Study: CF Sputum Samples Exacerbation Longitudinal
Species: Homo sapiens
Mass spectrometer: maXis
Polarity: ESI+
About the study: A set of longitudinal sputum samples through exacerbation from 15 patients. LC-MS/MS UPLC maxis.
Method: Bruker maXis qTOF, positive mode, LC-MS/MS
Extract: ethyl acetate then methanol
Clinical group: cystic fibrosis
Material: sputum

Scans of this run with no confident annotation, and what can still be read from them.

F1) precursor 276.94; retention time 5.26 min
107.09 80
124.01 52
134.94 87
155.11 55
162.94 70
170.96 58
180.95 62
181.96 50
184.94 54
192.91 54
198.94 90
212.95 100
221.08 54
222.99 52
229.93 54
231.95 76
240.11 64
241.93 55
Reads as inorganic or metal-containing ion.

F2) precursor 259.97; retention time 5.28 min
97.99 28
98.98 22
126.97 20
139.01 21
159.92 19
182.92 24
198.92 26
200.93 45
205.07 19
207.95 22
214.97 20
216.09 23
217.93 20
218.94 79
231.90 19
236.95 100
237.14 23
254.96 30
Reads as inorganic or metal-containing ion.

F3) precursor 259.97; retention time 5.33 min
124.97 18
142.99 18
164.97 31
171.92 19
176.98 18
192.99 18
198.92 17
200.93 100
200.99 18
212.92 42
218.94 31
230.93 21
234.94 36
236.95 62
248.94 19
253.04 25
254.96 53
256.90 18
Reads as inorganic or metal-containing ion.

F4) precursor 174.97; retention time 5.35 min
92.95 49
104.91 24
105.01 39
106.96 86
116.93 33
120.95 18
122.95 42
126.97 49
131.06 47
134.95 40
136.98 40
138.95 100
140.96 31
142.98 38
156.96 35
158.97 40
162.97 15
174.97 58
Reads as inorganic or metal-containing ion.

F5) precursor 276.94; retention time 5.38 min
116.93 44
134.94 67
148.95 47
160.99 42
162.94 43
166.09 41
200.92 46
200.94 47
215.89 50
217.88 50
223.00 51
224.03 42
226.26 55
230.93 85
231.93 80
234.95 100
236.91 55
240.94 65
Reads as inorganic or metal-containing ion.

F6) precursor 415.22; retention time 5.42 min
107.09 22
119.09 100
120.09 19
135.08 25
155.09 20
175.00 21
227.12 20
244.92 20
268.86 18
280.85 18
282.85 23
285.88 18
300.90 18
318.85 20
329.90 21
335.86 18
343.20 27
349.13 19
Tentative composition C24H31O6+. A better scan would help confirm this.

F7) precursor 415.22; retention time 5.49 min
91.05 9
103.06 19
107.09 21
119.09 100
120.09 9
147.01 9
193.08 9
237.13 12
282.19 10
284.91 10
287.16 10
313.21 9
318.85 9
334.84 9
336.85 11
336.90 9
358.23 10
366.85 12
Tentative composition C24H31O6+. A better scan would help confirm this.

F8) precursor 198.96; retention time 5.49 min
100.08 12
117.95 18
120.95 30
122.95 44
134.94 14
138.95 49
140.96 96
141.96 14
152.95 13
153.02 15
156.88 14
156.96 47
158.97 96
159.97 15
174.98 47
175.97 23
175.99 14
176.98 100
Reads as inorganic or metal-containing ion.

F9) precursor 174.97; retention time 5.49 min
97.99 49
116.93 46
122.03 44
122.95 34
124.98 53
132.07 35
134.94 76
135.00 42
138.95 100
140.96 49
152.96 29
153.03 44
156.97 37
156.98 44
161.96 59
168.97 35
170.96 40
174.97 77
Reads as inorganic or metal-containing ion.

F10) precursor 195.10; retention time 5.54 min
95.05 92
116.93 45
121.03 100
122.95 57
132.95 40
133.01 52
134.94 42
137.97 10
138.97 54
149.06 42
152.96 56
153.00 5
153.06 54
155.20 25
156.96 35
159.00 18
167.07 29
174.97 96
Tentative composition C11H15O3+. A better scan would help confirm this.

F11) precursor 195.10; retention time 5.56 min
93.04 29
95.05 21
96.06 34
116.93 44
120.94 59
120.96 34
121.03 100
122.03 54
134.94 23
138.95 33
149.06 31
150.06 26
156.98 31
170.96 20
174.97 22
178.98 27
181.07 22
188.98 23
Tentative composition C11H15O3+. A better scan would help confirm this.

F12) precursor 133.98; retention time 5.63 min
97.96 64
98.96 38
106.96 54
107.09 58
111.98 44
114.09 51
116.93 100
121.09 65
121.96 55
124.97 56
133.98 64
Reads as inorganic or metal-containing ion.

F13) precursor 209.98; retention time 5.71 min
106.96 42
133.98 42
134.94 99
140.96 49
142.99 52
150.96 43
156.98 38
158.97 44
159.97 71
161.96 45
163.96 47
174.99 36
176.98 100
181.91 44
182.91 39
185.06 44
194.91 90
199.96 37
Reads as inorganic or metal-containing ion.

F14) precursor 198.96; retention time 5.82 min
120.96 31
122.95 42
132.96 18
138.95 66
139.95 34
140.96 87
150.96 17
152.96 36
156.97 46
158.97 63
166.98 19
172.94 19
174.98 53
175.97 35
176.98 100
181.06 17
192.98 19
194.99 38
Reads as inorganic or metal-containing ion.

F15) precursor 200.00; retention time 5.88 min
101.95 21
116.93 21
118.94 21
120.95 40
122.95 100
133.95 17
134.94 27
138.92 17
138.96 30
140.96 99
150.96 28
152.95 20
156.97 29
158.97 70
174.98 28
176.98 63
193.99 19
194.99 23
Reads as inorganic or metal-containing ion.

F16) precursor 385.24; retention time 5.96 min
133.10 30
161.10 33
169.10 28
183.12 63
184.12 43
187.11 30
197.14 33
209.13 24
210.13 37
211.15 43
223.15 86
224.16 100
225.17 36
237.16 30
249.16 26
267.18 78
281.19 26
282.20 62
Tentative composition C24H33O4+.

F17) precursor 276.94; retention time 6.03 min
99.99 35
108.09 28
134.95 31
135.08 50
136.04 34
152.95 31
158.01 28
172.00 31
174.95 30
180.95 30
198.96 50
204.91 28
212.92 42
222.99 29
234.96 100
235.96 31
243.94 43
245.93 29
Reads as inorganic or metal-containing ion.

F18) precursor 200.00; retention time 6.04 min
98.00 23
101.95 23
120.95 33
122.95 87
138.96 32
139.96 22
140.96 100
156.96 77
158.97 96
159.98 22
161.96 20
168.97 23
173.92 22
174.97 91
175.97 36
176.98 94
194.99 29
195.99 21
Reads as inorganic or metal-containing ion.

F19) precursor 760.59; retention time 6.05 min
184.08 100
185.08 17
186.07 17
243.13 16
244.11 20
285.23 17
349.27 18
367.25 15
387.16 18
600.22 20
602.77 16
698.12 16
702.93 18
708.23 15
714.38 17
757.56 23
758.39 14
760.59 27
Tentative composition C42H83NO8P+.

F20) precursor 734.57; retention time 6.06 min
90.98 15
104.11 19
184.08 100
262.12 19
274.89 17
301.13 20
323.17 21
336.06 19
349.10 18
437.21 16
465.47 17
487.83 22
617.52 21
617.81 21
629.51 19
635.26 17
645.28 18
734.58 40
Tentatively the lipid PC 32:0 (C40H80NO8P, [M+H]+).

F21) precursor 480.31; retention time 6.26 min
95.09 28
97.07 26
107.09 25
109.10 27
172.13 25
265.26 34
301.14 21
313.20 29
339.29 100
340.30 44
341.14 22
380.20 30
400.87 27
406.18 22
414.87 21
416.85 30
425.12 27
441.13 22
Tentative composition C23H47NO7P+. A better scan would help confirm this.

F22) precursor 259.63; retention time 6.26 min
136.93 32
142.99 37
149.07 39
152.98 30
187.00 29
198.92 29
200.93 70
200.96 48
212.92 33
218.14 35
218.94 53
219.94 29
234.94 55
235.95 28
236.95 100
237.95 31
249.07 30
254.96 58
Reads as inorganic or metal-containing ion.

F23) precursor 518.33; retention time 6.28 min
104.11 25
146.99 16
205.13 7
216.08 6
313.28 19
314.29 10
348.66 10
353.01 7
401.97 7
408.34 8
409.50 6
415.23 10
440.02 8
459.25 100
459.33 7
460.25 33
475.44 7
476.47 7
Likely the lipid LPC 16:0 (C24H50NO7P, [M+Na]+).

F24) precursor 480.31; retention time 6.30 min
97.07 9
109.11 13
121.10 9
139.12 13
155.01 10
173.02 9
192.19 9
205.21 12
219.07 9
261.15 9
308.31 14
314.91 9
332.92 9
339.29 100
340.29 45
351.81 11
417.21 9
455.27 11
Tentative composition C23H47NO7P+.

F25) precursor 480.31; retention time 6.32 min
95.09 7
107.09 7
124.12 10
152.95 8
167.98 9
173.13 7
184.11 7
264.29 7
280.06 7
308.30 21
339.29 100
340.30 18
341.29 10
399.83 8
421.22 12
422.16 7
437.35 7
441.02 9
Tentatively the lipid LPE 18:1 (C23H46NO7P, [M+H]+).
